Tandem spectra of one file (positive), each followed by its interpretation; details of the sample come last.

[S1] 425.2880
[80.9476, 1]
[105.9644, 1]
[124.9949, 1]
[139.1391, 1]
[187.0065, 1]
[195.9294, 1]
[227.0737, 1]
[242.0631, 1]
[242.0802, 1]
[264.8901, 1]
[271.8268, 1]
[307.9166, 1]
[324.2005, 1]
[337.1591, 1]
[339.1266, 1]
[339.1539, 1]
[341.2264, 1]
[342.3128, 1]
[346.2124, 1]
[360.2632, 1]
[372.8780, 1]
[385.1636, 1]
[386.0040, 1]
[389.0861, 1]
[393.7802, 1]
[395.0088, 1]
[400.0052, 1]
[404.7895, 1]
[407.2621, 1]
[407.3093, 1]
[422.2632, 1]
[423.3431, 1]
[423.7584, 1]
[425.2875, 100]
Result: Ion formula probably C22H42NaO6+. This ion alone may not settle the call. Retention time: 577 s.

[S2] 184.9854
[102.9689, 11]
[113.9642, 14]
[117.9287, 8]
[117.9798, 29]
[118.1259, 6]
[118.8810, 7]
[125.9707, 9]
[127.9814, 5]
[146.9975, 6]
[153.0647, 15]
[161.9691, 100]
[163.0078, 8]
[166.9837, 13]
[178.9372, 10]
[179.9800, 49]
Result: Reads as inorganic or metal-containing ion. This scan alone may not settle the call. (p = 0.78). Retention time: 587 s.

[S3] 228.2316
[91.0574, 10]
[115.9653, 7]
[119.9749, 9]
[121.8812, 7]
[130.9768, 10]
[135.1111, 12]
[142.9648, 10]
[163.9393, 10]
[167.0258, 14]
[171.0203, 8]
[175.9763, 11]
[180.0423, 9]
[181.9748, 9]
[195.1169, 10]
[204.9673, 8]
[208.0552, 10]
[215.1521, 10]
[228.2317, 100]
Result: Ion formula probably C14H30NO+. This scan alone may not settle the call. Retention time: 560 s.

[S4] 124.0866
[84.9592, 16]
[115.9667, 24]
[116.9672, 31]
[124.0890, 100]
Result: Ion C6H10N3+, likely [M+H]+ of C6H9N3; structure open. Retention time: 576 s.

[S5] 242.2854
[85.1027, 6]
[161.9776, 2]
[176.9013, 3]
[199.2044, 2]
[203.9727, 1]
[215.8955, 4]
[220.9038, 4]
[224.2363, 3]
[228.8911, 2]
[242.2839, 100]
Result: Ion formula probably C16H36N+. Retention time: 605 s.

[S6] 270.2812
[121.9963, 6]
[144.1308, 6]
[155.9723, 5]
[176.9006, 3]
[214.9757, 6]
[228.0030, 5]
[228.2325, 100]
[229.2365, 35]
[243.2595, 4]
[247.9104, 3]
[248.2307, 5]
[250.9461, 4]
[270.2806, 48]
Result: Ion C17H36NO+, likely [M+H]+ of C17H35NO; structure open. This scan alone may not settle the call. (p = 0.78). Retention time: 569 s.
Assigned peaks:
m/z 228.2325 C14H30NO+ loss of C3H6
m/z 270.2806 C17H36NO+ precursor

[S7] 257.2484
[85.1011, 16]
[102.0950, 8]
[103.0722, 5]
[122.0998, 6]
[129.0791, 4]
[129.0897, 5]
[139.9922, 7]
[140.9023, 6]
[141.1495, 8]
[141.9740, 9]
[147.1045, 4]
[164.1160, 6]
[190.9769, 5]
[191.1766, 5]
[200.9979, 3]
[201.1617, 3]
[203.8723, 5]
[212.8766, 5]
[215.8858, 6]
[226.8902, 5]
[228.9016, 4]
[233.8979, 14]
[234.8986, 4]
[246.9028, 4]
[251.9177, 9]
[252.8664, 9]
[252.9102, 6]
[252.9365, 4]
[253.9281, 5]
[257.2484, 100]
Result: Ion formula probably C16H33O2+. Retention time: 602 s.

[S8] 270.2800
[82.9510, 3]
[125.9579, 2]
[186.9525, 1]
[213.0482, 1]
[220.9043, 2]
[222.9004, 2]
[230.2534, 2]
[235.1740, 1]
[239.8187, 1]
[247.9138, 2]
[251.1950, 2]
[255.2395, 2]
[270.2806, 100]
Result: Ion formula probably C17H36NO+. This scan alone may not settle the call. Retention time: 600 s.

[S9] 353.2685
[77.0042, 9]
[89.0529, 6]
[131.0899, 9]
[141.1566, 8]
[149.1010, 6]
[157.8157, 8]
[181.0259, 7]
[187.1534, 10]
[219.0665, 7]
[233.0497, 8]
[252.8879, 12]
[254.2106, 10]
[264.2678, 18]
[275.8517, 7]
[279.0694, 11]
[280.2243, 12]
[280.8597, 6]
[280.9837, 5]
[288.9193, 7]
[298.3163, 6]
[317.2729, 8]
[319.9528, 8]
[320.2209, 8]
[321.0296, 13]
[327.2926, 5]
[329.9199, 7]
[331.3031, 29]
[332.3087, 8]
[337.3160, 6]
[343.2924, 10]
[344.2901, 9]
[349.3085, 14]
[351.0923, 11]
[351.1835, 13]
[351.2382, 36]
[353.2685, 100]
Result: The ion is C19H38NaO4+. This ion alone may not settle the call. Some main peaks are unassigned, so the spectrum may be mixed. Retention time: 558 s.

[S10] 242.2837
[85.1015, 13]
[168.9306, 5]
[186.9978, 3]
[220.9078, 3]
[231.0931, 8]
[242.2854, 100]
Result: The ion is C16H36N+. Retention time: 571 s.

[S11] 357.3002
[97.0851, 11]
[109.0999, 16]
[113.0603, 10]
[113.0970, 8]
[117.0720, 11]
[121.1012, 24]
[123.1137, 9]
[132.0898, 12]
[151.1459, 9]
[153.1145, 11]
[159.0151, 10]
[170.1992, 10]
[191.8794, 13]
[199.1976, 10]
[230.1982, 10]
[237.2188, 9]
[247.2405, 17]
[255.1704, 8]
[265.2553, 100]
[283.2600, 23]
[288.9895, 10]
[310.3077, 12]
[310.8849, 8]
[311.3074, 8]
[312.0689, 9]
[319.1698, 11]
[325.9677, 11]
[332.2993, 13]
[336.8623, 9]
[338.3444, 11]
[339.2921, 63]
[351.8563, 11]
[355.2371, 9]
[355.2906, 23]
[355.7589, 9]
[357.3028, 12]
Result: The ion is C21H41O4+. Some main peaks are unassigned, so the spectrum may be mixed. Retention time: 575 s.

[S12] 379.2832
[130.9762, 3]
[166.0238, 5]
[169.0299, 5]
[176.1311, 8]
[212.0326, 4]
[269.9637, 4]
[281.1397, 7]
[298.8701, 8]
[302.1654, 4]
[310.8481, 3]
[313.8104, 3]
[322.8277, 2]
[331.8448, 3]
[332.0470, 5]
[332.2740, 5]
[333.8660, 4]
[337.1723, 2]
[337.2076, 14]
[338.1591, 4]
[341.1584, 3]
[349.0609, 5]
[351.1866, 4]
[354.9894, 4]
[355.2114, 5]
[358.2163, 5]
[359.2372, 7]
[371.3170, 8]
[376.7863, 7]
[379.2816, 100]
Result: The ion is C23H39O4+. This scan alone may not settle the call. Retention time: 573 s.

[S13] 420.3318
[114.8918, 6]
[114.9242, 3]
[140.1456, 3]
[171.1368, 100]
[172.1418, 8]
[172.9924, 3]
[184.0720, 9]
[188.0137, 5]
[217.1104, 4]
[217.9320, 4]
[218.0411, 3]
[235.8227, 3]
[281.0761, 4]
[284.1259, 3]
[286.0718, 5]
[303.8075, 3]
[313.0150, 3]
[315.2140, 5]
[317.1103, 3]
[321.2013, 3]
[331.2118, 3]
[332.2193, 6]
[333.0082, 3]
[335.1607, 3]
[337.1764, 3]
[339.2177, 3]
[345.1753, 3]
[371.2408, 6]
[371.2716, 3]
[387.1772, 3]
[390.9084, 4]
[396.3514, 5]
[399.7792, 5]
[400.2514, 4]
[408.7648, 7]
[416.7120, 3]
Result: Ion formula probably C22H46NO6+. (p = 0.65). Retention time: 578 s.
Assigned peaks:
m/z 171.1368 C10H19O2+

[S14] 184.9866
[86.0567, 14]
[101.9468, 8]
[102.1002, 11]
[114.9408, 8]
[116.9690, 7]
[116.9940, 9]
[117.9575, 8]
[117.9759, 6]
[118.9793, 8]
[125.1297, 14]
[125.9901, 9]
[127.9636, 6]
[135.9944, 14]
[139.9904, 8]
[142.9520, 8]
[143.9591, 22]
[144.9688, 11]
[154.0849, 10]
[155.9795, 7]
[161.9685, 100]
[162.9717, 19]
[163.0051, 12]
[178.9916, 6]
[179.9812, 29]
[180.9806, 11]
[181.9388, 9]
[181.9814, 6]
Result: Reads as inorganic or metal-containing ion. This scan alone may not settle the call. (p = 0.76). Retention time: 546 s.

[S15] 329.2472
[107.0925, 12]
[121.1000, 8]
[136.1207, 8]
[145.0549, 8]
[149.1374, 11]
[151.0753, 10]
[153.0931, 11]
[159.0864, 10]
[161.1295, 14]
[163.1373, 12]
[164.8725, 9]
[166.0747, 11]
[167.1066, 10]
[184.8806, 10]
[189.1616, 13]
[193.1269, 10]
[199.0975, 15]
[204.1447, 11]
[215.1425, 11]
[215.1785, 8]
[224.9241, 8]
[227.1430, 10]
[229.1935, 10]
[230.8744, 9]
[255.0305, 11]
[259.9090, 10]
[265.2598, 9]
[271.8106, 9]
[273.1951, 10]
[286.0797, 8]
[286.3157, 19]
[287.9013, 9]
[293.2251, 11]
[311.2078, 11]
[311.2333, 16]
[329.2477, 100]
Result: Ion formula probably C22H33O2+. Retention time: 563 s.

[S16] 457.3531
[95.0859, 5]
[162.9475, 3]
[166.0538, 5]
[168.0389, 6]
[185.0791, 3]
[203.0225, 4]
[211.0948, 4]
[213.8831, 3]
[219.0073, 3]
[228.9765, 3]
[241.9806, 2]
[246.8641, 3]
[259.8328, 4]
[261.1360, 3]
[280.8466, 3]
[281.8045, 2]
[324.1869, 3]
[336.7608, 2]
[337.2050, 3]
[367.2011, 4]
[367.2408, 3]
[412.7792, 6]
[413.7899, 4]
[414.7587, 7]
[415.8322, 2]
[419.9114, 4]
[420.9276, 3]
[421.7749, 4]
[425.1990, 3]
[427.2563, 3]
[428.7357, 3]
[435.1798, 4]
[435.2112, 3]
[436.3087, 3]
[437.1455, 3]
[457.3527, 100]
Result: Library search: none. Formula: undetermined. Retention time: 563 s.

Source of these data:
Sample origin: Mus musculus
Mass spectrometer: maXis
Material: fetal intestine
Study: CalTech murine model autism study
